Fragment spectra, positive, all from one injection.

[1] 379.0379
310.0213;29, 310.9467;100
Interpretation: Reads as inorganic or metal-containing ion. This scan alone may not settle the call. RT 20.1 min. Collision energy 35.

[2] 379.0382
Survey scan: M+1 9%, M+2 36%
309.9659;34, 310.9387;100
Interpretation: Reads as inorganic or metal-containing ion. This scan alone may not settle the call. RT 20.2 min. Collision energy 35.

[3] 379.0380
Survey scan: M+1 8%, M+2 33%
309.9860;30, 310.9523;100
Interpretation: Reads as inorganic or metal-containing ion. This scan alone may not settle the call. RT 20.2 min. Collision energy 35.

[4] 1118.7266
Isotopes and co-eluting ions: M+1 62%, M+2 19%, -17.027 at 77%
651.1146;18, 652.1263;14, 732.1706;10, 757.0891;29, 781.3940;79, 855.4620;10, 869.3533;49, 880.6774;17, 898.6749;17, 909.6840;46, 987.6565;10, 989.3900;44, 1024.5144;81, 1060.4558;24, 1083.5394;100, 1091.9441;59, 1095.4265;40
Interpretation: Best ion formula, uncertain: C60H96N9O11+. Another ion of the same compound would help confirm this. Much of the strong signal is not assigned to this ion. RT 20.2 min. Collision energy 35.

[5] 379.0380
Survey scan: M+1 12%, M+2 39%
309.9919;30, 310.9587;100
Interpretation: Reads as inorganic or metal-containing ion. This scan alone may not settle the call. RT 20.2 min. Collision energy 35.

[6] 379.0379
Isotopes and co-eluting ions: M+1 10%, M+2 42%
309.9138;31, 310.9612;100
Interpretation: Reads as inorganic or metal-containing ion. RT 20.3 min. Collision energy 35.

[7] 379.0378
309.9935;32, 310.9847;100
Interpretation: Reads as inorganic or metal-containing ion. This scan alone may not settle the call. RT 20.3 min. Collision energy 35.

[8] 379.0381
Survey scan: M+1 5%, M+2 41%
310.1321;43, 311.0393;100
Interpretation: Reads as inorganic or metal-containing ion. This scan alone may not settle the call. RT 20.3 min. Collision energy 35.

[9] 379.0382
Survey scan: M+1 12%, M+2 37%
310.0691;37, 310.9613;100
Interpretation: Reads as inorganic or metal-containing ion. This scan alone may not settle the call. RT 20.3 min. Collision energy 35.

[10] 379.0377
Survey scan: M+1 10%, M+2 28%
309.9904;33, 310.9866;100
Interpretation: Reads as inorganic or metal-containing ion. This scan alone may not settle the call. RT 20.4 min. Collision energy 35.

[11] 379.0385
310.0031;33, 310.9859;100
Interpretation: Reads as inorganic or metal-containing ion. This scan alone may not settle the call. RT 20.4 min. Collision energy 35.

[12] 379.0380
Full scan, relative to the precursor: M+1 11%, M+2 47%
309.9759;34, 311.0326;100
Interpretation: Reads as inorganic or metal-containing ion. This scan alone may not settle the call. RT 20.5 min. Collision energy 35.

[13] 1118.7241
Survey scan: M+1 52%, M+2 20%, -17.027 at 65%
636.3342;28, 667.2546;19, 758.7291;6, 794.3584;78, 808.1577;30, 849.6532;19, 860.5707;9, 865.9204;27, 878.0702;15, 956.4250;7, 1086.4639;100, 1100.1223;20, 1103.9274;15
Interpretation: Best ion formula, uncertain: C60H96N9O11+. Another ion of the same compound would help confirm this. Much of the strong signal is not assigned to this ion. RT 20.6 min. Collision energy 35.

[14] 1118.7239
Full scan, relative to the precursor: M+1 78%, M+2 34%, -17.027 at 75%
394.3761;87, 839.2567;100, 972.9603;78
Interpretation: Best ion formula, uncertain: C60H96N9O11+. Another ion of the same compound would help confirm this. Much of the strong signal is not assigned to this ion. RT 20.9 min. Collision energy 35.

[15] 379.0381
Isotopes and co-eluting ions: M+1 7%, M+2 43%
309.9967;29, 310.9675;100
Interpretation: Reads as inorganic or metal-containing ion. This scan alone may not settle the call. RT 20.9 min. Collision energy 35.

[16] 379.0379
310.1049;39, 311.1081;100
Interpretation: Reads as inorganic or metal-containing ion. This scan alone may not settle the call. RT 20.9 min. Collision energy 35.

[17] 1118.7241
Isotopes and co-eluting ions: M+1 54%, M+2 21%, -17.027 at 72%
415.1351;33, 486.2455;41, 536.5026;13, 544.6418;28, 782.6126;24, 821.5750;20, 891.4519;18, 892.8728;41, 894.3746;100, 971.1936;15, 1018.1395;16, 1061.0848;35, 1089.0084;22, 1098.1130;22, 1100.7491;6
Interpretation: Best ion formula, uncertain: C60H96N9O11+. Another ion of the same compound would help confirm this. Much of the strong signal is not assigned to this ion. RT 21.1 min. Collision energy 35.

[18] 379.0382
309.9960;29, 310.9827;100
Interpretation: Reads as inorganic or metal-containing ion. This scan alone may not settle the call. RT 21.2 min. Collision energy 35.

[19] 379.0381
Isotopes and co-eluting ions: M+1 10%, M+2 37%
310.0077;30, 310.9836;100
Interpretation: Reads as inorganic or metal-containing ion. This scan alone may not settle the call. RT 21.2 min. Collision energy 35.

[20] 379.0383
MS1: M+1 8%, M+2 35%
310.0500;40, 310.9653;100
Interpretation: Reads as inorganic or metal-containing ion. This scan alone may not settle the call. RT 21.2 min. Collision energy 35.

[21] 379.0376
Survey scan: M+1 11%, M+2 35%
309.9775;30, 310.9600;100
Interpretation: Reads as inorganic or metal-containing ion. This scan alone may not settle the call. RT 21.3 min. Collision energy 35.

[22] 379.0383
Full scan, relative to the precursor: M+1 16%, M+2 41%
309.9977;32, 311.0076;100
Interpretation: Reads as inorganic or metal-containing ion. This scan alone may not settle the call. RT 21.3 min. Collision energy 35.

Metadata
Species named by the depositors: Brassica oleracea var. capitata
MS platform: LTQ-FT (Thermo Fisher Scientific)
Run details: tissue: leaf; cultivar: K7-705; organism: Brassica oleracea var. capitata
Study: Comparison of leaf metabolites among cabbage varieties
